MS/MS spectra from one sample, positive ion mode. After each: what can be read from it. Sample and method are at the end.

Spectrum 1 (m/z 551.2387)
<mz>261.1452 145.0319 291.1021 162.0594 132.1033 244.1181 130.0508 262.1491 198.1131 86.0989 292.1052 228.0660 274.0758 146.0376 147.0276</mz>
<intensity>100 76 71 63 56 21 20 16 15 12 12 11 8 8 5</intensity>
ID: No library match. Formula: undetermined. By mass alone: 132.1033 C6H14NO2+, 130.0508 C5H8NO3+. RT 66 s.

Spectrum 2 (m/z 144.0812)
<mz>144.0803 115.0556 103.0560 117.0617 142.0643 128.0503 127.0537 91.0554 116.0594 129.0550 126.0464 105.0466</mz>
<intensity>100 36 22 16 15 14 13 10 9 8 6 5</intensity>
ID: Ion formula C10H10N+; adduct and structure open. This scan alone may not settle the call. RT 94 s.

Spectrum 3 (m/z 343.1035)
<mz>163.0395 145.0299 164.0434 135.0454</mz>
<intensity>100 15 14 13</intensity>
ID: Likely Caffeic acid hexoside, O=C(C=Cc1ccc(O)c(O)c1)OC1OC(CO)C(O)C(O)C1O or a close isomer (C15H18O9, [M+H]+). Likely class: Cinnamic acids and derivatives. (p = 0.80). RT 109 s.
Assigned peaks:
  135.0454 C8H7O2+
  145.0299 C9H5O2+
  163.0395 C9H7O3+
Ranked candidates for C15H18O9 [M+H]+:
  Caffeic acid hexoside, O=C(C=Cc1ccc(O)c(O)c1)OC1OC(CO)C(O)C(O)C1O (0.39)
  Caffeic acid 3-glucoside, O=C(O)C=Cc1ccc(O)c(OC2OC(CO)C(O)C(O)C2O)c1 (0.04)
  something else (0.57)

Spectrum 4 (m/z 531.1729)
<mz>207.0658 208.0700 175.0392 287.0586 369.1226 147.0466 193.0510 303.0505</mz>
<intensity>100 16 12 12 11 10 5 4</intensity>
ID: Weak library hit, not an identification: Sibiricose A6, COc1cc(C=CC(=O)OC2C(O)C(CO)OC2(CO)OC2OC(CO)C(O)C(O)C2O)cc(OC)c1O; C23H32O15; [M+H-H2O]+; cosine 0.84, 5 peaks. Formula: undetermined. Mass differences fit C12H20O10 to 207.0658. RT 173 s.

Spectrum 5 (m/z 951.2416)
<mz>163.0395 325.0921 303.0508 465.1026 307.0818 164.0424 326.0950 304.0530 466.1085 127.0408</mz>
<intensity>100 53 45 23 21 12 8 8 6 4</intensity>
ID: Tentatively O=C(C=Cc1ccc(O)c(O)c1)OCC1OC(OC2C(Oc3c(-c4ccc(O)c(O)c4)oc4cc(OC5OC(CO)C(O)C(O)C5O)cc(O)c4c3=O)OC(CO)C(O)C2O)C(O)C(O)C1O or a related isomer (C42H46O25, [M+H]+). Likely class: Flavonoids. (p = 0.53). RT 178 s.
Assigned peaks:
  163.0395 C9H7O3+
  303.0508 C15H11O7+
  307.0818 C15H15O7+
  325.0921 C15H17O8+
  465.1026 C21H21O12+
Ranked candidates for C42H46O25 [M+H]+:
  O=C(C=Cc1ccc(O)c(O)c1)OCC1OC(OC2C(Oc3c(-c4ccc(O)c(O)c4)oc4cc(OC5OC(CO)C(O)C(O)C5O)cc(O)c4c3=O)OC(CO)C(O)C2O)C(O)C(O)C1O (0.17)
  Quercetin 3-(2-caffeoylsophoroside) 7-glucoside, O=C(C=Cc1ccc(O)c(O)c1)OC1C(OC2C(Oc3c(-c4ccc(O)c(O)c4)oc4cc(OC5OC(CO)C(O)C(O)C5O)cc(O)c4c3=O)OC(CO)C(O)C2O)OC(CO)C(O)C1O (0.08)
  O=C(C=Cc1ccc(O)c(O)c1)OCC1OC(Oc2c(-c3ccc(O)c(O)c3)oc3cc(OC4OC(CO)C(O)C(O)C4O)cc(O)c3c2=O)C(OC2OC(CO)C(O)C(O)C2O)C(O)C1O (in silico) (0.04)
  something else (0.71)

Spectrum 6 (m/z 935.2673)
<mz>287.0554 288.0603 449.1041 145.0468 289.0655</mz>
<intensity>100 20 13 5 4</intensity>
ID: Tentatively O=c1c(OC2OC(CO)C(O)C(O)C2OC2OC(CO)C(O)C(O)C2OC2OC(CO)C(O)C(O)C2O)c(-c2ccc(O)cc2)oc2cc(OC3OC(CO)C(O)C(O)C3O)cc(O)c12 or a related isomer (C39H50O26, [M+H]+). Likely class: Flavonoids. (p = 0.53). RT 183 s.
Assigned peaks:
  287.0554 C15H11O6+
  449.1041 C28H17O6+

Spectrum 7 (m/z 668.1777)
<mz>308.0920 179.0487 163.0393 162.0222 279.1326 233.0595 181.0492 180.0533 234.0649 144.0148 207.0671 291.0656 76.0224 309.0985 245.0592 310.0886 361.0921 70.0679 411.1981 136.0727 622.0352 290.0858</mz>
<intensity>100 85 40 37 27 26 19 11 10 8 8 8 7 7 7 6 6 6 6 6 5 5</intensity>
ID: Ion C28H34N3O14S+, likely [M+H]+ of C28H33N3O14S; structure open. Likely class: Carboxylic acids and derivatives. (p = 0.86). RT 195 s.
Assigned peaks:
  76.0224 C2H6NS+
  136.0727 C3H10N3O3+
  144.0148 CH6NO7+
  162.0222 C5H8NO3S+
  163.0393 C9H7O3+
  179.0487 C5H11N2O3S+
  181.0492 C7H7N3O3+•
  207.0671 C11H11O4+
  309.0985 C15H17O7+
Ranked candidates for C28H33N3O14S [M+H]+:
  NC(CCC(=O)NC(CSC(CC(=O)OC(Cc1ccc(O)c(O)c1)C(=O)O)c1ccc(O)c(O)c1)C(=O)NCC(=O)O)C(=O)O (in silico) (0.05)
  NC(CCC(=O)NC(CSC(CC(=O)OC(Cc1cccc(O)c1O)C(=O)O)c1ccc(O)c(O)c1)C(=O)NCC(=O)O)C(=O)O (in silico) (0.05)
  something else (0.90)

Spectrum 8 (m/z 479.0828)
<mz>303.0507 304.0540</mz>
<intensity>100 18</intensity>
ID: Tentatively Quercetin-3-O-glucuronide, O=C(O)C1OC(Oc2c(-c3ccc(O)c(O)c3)oc3cc(O)cc(O)c3c2=O)C(O)C(O)C1O or a related isomer (C21H18O13, [M+H]+). Likely class: Flavonoids. (p = 0.57). RT 215 s.
Assigned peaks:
  303.0507 C15H11O7+
Ranked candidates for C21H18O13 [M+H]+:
  Quercetin-3-O-glucuronide, O=C(O)C1OC(Oc2c(-c3ccc(O)c(O)c3)oc3cc(O)cc(O)c3c2=O)C(O)C(O)C1O (0.10)
  Quercetin 7-glucuronide, O=C(O)C1OC(Oc2cc(O)c3c(=O)c(O)c(-c4ccc(O)c(O)c4)oc3c2)C(O)C(O)C1O (0.04)
  something else (0.86)

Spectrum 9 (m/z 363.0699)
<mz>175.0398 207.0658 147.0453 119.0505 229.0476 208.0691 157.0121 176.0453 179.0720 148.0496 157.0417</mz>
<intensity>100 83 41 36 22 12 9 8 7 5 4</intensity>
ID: [M+Na]+ of C15H16O9, probably Sinapoyl malate, COc1cc(C=CC(=O)OC(CC(=O)O)C(=O)O)cc(OC)c1O. Likely class: Cinnamic acids and derivatives. (p = 0.73). RT 227 s.
Assigned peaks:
  119.0505 C8H7O+
  147.0453 C9H7O2+ coumaroyl acylium
  157.0121 C4H6NaO5+
  175.0398 C10H7O3+
  179.0720 C10H11O3+ (piece *C=Cc1cc(OC)c(O)c(OC)c1)
  207.0658 C11H11O4+ (piece *C(=O)C=Cc1cc(OC)c(O)c(OC)c1)
  229.0476 C11H10NaO4+
Ranked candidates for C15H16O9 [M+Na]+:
  Sinapoyl malate, COc1cc(C=CC(=O)OC(CC(=O)O)C(=O)O)cc(OC)c1O (0.73)
  COc1cc(C=CC(=O)OC(=O)C(O)CC(=O)O)cc(OC)c1O (0.06)
  something else (0.21)

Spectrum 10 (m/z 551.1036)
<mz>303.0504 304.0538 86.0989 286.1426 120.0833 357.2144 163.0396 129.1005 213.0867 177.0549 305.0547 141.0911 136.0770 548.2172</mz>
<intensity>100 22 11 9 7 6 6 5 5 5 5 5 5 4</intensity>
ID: Likely Quercetin 3-O-malonylglucoside, O=C(O)CC(=O)OCC1OC(Oc2c(-c3ccc(O)c(O)c3)oc3cc(O)cc(O)c3c2=O)C(O)C(O)C1O or a close isomer (C24H22O15, [M+H]+). Likely class: Flavonoids. (p = 0.84). RT 232 s.
Assigned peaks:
  141.0911 C8H13O2+
  163.0396 C9H7O3+
  177.0549 C10H9O3+
  303.0504 C15H11O7+

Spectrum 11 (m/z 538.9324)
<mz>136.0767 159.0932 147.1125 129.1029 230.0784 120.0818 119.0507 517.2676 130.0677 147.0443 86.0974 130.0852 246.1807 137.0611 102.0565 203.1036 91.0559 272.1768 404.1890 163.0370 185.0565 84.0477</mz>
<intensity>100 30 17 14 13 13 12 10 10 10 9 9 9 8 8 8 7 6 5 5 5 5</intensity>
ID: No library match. Formula: undetermined. By mass alone: 137.0611 C8H9O2+, 136.0767 C8H10NO+, 129.1029 C6H13N2O+, 120.0818 C8H10N+, 86.0974 C5H12N+. RT 238 s.

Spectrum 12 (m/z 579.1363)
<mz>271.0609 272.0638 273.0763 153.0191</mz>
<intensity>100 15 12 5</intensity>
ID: Best ion formula, uncertain: C26H27O15+. (p = 0.71). RT 239 s.
Assigned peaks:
  153.0191 C7H5O4+
  271.0609 C15H11O5+
  273.0763 C15H13O5+

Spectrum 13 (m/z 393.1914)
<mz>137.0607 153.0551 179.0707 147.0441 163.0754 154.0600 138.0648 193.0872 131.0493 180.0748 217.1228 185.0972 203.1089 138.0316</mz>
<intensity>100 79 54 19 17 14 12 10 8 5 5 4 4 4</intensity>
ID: [M+H]+ of C21H28O7; best candidate, uncertain: COc1cc(CCC(O)CC(O)CCc2cc(O)c(O)c(OC)c2)ccc1O. Likely class: Diarylheptanoids. (p = 0.56). RT 254 s.
Assigned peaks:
  131.0493 C9H7O+
  137.0607 C8H9O2+
  147.0441 C9H7O2+
  153.0551 C8H9O3+
  163.0754 C10H11O2+
  179.0707 C10H11O3+
  185.0972 C13H13O+
  193.0872 C11H13O3+
  217.1228 C14H17O2+
Ranked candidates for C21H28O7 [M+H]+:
  COc1cc(CCC(O)CC(O)CCc2cc(O)c(O)c(OC)c2)ccc1O (0.56)
  COc1ccc(CCC(O)CC(O)CCc2cc(O)c(O)c(OC)c2)cc1O (0.06)
  something else (0.38)

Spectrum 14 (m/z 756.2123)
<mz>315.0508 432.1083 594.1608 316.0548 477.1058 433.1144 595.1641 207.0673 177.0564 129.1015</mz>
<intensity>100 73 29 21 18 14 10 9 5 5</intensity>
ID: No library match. Formula: undetermined. Mass differences fit C6H10O5 to 594.1608, C12H20O10 to 432.1083. RT 258 s.

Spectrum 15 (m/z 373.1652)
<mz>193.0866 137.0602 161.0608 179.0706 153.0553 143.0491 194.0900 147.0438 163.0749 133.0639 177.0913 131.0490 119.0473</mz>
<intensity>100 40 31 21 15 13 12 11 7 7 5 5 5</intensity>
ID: [M+H-H2O]+ of C21H26O7; best candidate, uncertain: COc1cc(CCC(=O)CC(O)CCc2cc(O)c(O)c(OC)c2)ccc1O. Likely class: Diarylheptanoids. (p = 0.52). RT 264 s.
Assigned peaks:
  131.0490 C9H7O+
  137.0602 C8H9O2+
  143.0491 C10H7O+
  147.0438 C9H7O2+
  153.0553 C8H9O3+
  161.0608 C10H9O2+
  177.0913 C11H13O2+
  179.0706 C10H11O3+
  193.0866 C11H13O3+
Ranked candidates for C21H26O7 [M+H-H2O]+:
  COc1cc(CCC(=O)CC(O)CCc2cc(O)c(O)c(OC)c2)ccc1O (0.52)
  something else (0.48)

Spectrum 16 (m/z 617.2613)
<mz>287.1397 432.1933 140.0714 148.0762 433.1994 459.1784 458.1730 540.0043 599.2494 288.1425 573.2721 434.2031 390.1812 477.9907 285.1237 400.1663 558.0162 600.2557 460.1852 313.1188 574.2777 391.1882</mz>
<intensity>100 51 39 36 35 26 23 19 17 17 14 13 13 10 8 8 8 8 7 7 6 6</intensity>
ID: Ion C33H37N4O8+, likely [M+H]+ of C33H36N4O8; structure open. Likely class: Tetrapyrroles and derivatives. (p = 0.89). RT 293 s.
Assigned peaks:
  140.0714 C7H10NO2+
  148.0762 C9H10NO+
  285.1237 C16H17N2O3+
  287.1397 C16H19N2O3+
  313.1188 C17H17N2O4+
  390.1812 C23H24N3O3+
  391.1882 C20H27N2O6+
  400.1663 C24H22N3O3+
  432.1933 C25H26N3O4+
  433.1994 C22H29N2O7+
  458.1730 C26H24N3O5+
  459.1784 C23H27N2O8+
  573.2721 C32H37N4O6+ loss of CO2

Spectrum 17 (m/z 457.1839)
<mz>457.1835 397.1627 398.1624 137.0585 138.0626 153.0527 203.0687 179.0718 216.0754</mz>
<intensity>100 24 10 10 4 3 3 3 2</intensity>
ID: Ion C23H30NaO8+, likely [M+Na]+ of C23H30O8; structure open. (p = 0.77). RT 297 s.
Assigned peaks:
  137.0585 C6H10NaO2+
  153.0527 C6H10NaO3+
  179.0718 C10H11O3+
  203.0687 C10H12NaO3+
  397.1627 C21H26NaO6+ loss of C2H4O2
  457.1835 C23H30NaO8+ precursor

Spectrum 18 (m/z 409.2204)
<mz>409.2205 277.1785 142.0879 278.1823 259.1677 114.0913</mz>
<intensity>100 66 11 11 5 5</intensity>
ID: Ion C20H34NaO7+, likely [M+Na]+ of C20H34O7; structure open. This scan alone may not settle the call. (p = 0.71). RT 307 s.
Assigned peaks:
  259.1677 C15H24NaO2+
  277.1785 C15H26NaO3+
  409.2205 C20H34NaO7+ precursor

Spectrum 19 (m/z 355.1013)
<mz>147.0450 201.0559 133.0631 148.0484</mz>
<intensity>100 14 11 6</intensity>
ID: Ion C16H19O9+, likely [M+H]+ of C16H18O9; structure open. (p = 0.81). RT 314 s.
Assigned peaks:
  147.0450 C9H7O2+
  201.0559 C12H9O3+
Ranked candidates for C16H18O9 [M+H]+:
  O=C(C=Cc1ccc(O)cc1)OC1C(O)C(O)CC(O)(C(=O)O)C1O (0.12)
  something else (0.88)

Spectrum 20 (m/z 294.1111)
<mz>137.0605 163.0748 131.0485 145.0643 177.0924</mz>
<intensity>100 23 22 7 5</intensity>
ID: [M+Na]+ of C16H17NO3, probably Piperyline, O=C(C=CC=Cc1ccc2c(c1)OCO2)N1CCCC1. Likely class: Benzodioxoles. This ion alone may not settle the call. (p = 0.85). RT 335 s.
Assigned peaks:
  137.0605 C8H9O2+
  177.0924 C11H13O2+

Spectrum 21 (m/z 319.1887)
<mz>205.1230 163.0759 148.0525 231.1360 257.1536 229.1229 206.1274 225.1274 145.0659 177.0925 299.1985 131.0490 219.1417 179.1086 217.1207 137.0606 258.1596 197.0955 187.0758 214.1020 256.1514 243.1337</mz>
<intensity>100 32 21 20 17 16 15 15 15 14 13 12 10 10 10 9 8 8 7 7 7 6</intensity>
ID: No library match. Formula: undetermined. RT 336 s.

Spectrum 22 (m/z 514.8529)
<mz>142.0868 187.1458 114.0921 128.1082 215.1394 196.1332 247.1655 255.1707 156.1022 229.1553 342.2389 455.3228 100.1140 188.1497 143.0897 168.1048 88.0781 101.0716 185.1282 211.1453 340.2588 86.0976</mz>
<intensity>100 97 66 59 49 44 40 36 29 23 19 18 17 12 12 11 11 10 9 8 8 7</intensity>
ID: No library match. Formula: undetermined. By mass alone: 128.1082 C7H14NO+, 114.0921 C6H12NO+, 101.0716 C4H9N2O+, 86.0976 C5H12N+. RT 338 s.

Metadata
Source given for the study: food metagenome
MS platform: maXis
Study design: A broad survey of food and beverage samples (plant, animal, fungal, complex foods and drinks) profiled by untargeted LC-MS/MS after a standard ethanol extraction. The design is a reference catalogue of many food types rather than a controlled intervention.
Run details: method: C18 reverse phase UHPLC, ESI positive, Bruker maXis impact HD; setting: solid material, frozen; extract: ethanol-water (19:1); material: Mushrooms_cooked_from_fresh_NS_as_to_fat_added_in_cooking; food category: food_source_plant
Title: GFOP - Food - Beverage - Data set 1
MassIVE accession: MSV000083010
